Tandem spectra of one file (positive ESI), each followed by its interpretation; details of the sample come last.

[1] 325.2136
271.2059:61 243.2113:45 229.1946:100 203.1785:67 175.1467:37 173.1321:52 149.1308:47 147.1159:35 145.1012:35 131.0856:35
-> Ion formula probably C20H30NaO2+. RT = 7.7 min.
Assigned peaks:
131.0856: C10H11+
145.1012: C11H13+
147.1159: C11H15+
173.1321: C13H17+
203.1785: C15H23+
229.1946: C17H25+
243.2113: C18H27+
271.2059: C19H27O+

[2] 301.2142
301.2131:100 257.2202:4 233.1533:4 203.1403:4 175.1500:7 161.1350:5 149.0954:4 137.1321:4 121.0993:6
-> Ion formula probably C18H30NaO2+. RT = 7.5 min

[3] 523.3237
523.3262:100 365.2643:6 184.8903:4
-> Ion formula probably C27H48NaO8+. This scan alone may not settle the call. RT = 9.3 min.
Assigned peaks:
365.2643: C20H38NaO4+
523.3262: C27H48NaO8+ (precursor)
Possible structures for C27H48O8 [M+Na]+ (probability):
2,3-diacetyloxypropyl 12-acetyloxyoctadecanoate, CCCCCCC(CCCCCCCCCCC(=O)OCC(COC(C)=O)OC(C)=O)OC(C)=O, p=30%
CCCCCCCC(CCCCCCCCCC(=O)OCC(COC(C)=O)OC(C)=O)OC(C)=O, p=5%
not listed, p=65%

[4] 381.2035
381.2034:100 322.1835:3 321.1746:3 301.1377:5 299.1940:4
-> Ion formula probably C22H30NaO4+. This ion alone may not settle the call. RT = 6.9 min

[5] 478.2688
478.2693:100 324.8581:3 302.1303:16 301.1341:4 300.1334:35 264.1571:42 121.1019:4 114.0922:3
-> Fragments with one fitting formula: 121.1019 C9H13+, 114.0922 C6H12NO+. RT = 5.9 min

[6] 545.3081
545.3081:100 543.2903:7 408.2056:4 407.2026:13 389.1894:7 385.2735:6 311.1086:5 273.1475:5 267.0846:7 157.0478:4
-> Not annotated. RT = 7.4 min

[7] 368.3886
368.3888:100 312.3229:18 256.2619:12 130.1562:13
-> The ion is C24H50NO+. This scan alone may not settle the call. RT = 11.4 min

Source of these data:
Species: Cyanobacteria
Acquired on: maXis
Title: Cyanobacteria Plate 32 33 34
Tags: cyanobacterial extracts
Accession: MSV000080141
